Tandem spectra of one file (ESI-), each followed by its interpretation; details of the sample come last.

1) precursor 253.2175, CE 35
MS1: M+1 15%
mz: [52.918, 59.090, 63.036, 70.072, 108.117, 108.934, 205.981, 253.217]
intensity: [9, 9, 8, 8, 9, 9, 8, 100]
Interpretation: Best ion formula, uncertain: C16H29O2-. Retention 21.7 min.

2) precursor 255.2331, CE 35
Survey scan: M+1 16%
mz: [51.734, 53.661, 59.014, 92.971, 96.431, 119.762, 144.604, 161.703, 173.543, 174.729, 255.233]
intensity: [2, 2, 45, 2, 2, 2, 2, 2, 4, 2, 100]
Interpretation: C16H31O2-; most likely C16H32O2 as [M-H]-. No structure assigned. Class: Fatty Acyls. Estimated probability 0.94. Retention 21.7 min.
Chance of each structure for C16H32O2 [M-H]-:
  Palmitic acid, CCCCCCCCCCCCCCCC(=O)O: 30%
  Tetradecyl acetate, CCCCCCCCCCCCCCOC(C)=O: 7%
  not listed: 63%
Assigned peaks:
  m/z 59.014 C2H3O2-
  m/z 255.233 C16H31O2- (precursor)

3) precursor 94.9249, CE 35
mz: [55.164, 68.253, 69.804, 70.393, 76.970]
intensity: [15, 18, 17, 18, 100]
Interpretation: Likely inorganic or metal-containing ion. A better scan would help confirm this. Estimated probability 0.78. Retention 21.8 min.

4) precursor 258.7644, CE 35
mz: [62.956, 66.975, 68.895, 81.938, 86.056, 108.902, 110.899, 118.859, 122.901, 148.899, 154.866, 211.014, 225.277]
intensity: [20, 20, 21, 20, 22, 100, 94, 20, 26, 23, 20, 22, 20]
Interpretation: Likely inorganic or metal-containing ion. Estimated probability 0.65. Retention 21.9 min.

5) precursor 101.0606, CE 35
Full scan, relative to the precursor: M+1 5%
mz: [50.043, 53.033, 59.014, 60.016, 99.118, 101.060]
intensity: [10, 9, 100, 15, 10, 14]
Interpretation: Best ion formula, uncertain: C5H9O2-. Estimated probability 0.56. Retention 21.9 min.
Assigned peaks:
  m/z 59.014 C2H3O2-
  m/z 101.060 C5H9O2- (precursor)

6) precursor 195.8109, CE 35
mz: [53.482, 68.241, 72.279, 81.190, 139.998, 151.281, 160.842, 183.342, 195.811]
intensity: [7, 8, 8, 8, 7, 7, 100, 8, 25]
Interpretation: Likely inorganic or metal-containing ion. A better scan would help confirm this. Estimated probability 0.78. Retention 21.8 min.

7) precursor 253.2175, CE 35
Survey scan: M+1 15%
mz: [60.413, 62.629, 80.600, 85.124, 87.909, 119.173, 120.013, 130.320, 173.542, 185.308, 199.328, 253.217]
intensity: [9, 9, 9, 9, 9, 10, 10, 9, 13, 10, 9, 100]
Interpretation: Best ion formula, uncertain: C16H29O2-. A better scan would help confirm this. Retention 21.9 min.

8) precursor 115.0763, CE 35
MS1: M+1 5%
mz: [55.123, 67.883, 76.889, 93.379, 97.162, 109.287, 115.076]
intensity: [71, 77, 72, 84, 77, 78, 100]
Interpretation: Best ion formula, uncertain: C6H11O2-. A better scan would help confirm this. Some main peaks are unassigned, so the spectrum may be mixed. Retention 21.9 min.

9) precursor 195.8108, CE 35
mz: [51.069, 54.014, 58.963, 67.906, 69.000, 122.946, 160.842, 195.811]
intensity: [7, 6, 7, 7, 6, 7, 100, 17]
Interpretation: Likely inorganic or metal-containing ion. Estimated probability 0.65. Retention 21.9 min.

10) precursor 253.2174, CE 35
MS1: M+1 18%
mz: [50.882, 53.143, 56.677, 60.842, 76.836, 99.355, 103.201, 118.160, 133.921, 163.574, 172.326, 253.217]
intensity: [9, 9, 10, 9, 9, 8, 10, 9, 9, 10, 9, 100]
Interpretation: Best ion formula, uncertain: C16H29O2-. A better scan would help confirm this. Retention 21.8 min.

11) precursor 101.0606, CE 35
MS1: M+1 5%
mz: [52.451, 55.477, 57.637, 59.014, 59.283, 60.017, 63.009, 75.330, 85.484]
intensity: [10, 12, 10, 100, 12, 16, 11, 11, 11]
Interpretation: C5H9O2-; most likely C5H10O2 as [M-H]-. No structure assigned. A better scan would help confirm this. Estimated probability 0.76. Retention 21.8 min.
Assigned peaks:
  m/z 59.014 C2H3O2-

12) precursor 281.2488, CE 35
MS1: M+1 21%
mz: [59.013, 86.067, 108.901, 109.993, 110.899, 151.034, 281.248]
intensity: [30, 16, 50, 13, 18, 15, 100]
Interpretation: Composition C18H33O2-; not identified further. A better scan would help confirm this. Retention 21.9 min.

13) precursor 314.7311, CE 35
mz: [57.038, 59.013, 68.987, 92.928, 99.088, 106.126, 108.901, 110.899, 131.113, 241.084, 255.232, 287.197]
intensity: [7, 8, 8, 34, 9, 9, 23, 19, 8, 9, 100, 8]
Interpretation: Likely inorganic or metal-containing ion. Estimated probability 0.80. Retention 21.8 min.

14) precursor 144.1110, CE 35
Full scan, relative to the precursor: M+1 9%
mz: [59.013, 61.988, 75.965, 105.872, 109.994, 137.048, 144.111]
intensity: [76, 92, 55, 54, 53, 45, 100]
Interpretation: Best ion formula, uncertain: C8H15O2-. The selected precursor is its M+1 isotope peak. Retention 21.9 min.

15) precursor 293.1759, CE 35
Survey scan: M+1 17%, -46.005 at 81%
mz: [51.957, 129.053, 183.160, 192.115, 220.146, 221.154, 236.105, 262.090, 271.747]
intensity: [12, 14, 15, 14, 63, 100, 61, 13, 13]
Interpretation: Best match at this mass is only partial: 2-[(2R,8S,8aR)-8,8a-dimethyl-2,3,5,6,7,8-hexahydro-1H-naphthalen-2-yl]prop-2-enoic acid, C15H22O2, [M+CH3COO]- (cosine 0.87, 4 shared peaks). Candidate ion formulas, none certain: C17H25O4-, score 0.87. Retention 21.8 min.

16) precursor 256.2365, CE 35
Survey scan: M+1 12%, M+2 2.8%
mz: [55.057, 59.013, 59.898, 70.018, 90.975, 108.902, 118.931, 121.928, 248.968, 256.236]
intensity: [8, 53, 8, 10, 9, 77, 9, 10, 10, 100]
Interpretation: Composition C16H31O2-; not identified further. The selected precursor is its M+1 isotope peak. Retention 21.8 min.

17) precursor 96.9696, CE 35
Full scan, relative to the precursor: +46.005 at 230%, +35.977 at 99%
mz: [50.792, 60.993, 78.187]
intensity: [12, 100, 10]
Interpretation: Best ion formula, uncertain: CH2ClO3-. A better scan would help confirm this. Estimated probability 0.77. Retention 21.9 min.
Chance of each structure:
  Carbonic acid, O=C(O)O as [M+Cl]-: 20%
  chloromethanetriol, OC(O)(O)Cl as [M-H]-: 6%
  not listed: 74%
Assigned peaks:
  m/z 60.993 CHO3-

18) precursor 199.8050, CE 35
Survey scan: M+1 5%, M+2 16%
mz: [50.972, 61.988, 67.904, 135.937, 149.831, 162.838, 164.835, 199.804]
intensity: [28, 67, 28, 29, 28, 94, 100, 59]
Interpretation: Likely inorganic or metal-containing ion. A better scan would help confirm this. Estimated probability 0.78. Retention 21.7 min.

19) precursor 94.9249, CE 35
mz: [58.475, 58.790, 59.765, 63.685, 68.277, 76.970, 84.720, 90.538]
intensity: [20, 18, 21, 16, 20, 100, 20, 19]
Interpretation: Likely inorganic or metal-containing ion. A better scan would help confirm this. Estimated probability 0.78. Retention 21.9 min.

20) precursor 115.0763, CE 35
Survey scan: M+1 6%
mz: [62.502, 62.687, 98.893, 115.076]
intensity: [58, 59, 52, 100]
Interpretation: Best ion formula, uncertain: C6H11O2-. A better scan would help confirm this. Some main peaks are unassigned, so the spectrum may be mixed. Retention 21.8 min.

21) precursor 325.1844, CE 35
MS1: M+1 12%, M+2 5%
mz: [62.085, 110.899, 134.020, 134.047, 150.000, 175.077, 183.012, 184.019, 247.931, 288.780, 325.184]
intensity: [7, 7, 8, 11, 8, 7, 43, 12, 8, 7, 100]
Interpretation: Tentatively Dodecylbenzenesulfonic acid, CCCCCCCCCCCCc1ccc(S(=O)(=O)O)cc1 or a related isomer (C18H30O3S, [M-H]-). Estimated probability 0.65. Retention 21.8 min.
Chance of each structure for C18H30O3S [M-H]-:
  Dodecylbenzenesulfonic acid, CCCCCCCCCCCCc1ccc(S(=O)(=O)O)cc1: 47%
  not listed: 53%
Assigned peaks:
  m/z 134.020 C8H6S-•
  m/z 183.012 C8H7O3S-
  m/z 184.019 C8H8O3S-•
  m/z 325.184 C18H29O3S- (precursor)

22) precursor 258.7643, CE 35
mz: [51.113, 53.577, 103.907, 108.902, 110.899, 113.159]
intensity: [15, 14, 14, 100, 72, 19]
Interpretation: Likely inorganic or metal-containing ion. A better scan would help confirm this. Estimated probability 0.78. Retention 21.8 min.

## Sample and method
Species: Vibrio cholerae
MS platform: Thermo Fusion Orbitrap
Method: hilic neg
Material: bacterial cells
Strain: N16961 background
Run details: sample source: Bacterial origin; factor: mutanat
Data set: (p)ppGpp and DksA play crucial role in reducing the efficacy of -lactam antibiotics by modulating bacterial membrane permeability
